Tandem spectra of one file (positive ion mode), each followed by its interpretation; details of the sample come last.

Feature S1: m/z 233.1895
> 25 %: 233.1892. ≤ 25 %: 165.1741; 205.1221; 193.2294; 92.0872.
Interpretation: Best ion formula, uncertain: C16H25O+. tR 581 s.

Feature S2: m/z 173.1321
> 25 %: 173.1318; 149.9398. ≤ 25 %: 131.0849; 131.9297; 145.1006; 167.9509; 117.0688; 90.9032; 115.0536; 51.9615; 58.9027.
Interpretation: Composition C13H17+; not identified further. tR 660 s.

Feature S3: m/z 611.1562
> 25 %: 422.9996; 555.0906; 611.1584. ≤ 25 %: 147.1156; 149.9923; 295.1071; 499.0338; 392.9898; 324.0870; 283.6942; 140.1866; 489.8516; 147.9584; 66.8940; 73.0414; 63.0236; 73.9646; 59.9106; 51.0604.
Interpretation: Neutral losses: C4H8 to 555.0906. Small ions: 147.1156 C11H15+. tR 533 s.

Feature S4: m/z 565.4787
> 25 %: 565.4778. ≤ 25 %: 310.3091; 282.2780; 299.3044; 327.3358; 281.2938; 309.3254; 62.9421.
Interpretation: Tentative formulas, best first: C30H65N2O7+, score 0.19. tR 681 s.

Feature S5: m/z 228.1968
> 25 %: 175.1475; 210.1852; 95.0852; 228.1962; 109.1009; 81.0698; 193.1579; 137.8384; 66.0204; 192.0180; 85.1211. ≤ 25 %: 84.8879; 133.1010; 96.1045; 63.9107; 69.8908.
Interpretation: Neutral losses: H2O to 210.1852. Small ions: 109.1009 C8H13+, 95.0852 C7H11+, 81.0698 C6H9+. tR 500 s.

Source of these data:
Mass spectrometer: Q Exactive
Run type: blank
Data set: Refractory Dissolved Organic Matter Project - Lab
